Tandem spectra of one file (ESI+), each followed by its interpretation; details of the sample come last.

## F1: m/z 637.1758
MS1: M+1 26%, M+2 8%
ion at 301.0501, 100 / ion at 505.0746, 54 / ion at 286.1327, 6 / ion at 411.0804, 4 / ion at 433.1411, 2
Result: The ion is C29H33O16+. This scan alone may not settle the call. Confidence 0.95. It comes off at 52.8 min. CE 35.
Fragment ions: m/z 505.0746 C26H17O11+

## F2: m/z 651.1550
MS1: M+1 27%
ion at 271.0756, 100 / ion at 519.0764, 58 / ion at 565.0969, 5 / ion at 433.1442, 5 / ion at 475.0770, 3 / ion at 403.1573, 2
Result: The ion is C29H31O17+. This scan alone may not settle the call. Confidence 0.98. It comes off at 53.1 min. CE 35.
Fragment ions: m/z 565.0969 C28H21O13+ (CH10O4 lost); m/z 519.0764 C23H19O14+; m/z 271.0756 C19H11O2+

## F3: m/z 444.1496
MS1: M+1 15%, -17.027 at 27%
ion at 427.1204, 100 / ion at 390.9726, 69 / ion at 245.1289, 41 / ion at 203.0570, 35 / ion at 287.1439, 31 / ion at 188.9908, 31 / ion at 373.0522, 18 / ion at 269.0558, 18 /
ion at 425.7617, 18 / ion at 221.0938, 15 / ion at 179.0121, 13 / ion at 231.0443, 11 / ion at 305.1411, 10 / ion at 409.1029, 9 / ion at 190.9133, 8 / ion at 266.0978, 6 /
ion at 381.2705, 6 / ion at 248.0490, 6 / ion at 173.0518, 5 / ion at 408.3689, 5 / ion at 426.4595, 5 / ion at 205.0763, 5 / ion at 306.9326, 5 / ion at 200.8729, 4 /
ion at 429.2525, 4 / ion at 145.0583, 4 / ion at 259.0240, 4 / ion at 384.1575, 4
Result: The ion is C19H26NO11+. This scan alone may not settle the call. Much of the strong signal is not assigned to this ion. It comes off at 53.2 min. CE 35.

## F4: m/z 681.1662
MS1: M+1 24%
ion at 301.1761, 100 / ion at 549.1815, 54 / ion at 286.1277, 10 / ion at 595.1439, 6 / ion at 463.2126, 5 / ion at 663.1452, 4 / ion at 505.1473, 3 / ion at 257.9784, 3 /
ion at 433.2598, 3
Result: The ion is C30H33O18+. This scan alone may not settle the call. Much of the strong signal is not assigned to this ion. It comes off at 53.4 min. CE 35.

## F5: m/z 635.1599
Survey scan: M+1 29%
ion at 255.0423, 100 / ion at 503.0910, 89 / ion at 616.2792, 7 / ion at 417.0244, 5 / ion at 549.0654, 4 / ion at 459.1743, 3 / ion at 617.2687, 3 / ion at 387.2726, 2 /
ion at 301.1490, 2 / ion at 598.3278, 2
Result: The ion is C29H31O16+. This scan alone may not settle the call. It comes off at 53.5 min. CE 35.

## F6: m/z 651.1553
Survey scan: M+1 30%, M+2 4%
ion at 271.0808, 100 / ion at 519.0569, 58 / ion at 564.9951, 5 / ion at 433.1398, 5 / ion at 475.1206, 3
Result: The ion is C29H31O17+. This scan alone may not settle the call. Confidence 0.97. It comes off at 53.6 min. CE 35.
Fragment ions: m/z 519.0569 C26H15O12+; m/z 271.0808 C12H15O7+

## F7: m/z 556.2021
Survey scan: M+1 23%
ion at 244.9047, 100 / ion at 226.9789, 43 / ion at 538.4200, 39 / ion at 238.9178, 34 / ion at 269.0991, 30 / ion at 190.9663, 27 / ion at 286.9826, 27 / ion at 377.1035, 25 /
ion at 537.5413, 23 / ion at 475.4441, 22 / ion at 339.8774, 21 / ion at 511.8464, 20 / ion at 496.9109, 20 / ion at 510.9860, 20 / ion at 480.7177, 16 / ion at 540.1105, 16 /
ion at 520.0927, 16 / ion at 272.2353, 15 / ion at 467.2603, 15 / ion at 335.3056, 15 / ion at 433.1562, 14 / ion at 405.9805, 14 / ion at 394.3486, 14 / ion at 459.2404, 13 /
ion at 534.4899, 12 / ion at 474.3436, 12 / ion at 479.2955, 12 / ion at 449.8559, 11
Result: Ion formula probably C25H34NO13+. Much of the strong signal is not assigned to this ion. It comes off at 53.9 min. CE 35.

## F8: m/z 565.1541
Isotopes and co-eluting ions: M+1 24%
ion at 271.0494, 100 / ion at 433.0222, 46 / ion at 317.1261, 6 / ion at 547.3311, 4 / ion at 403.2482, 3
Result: The ion is C26H29O14+. This scan alone may not settle the call. Much of the strong signal is not assigned to this ion. It comes off at 54.0 min. CE 35.

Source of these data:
Listed for the study as a whole: Petroselinum crispum, blank sample
Acquired on: LTQ-FT (Thermo Fisher Scientific)
Run details: cultivar: Paramount; tissue: shoot; organism: Petroselinum crispum; treatment: greenhouse grown, 34S labeled
Study: LC-MS analysis of parsley
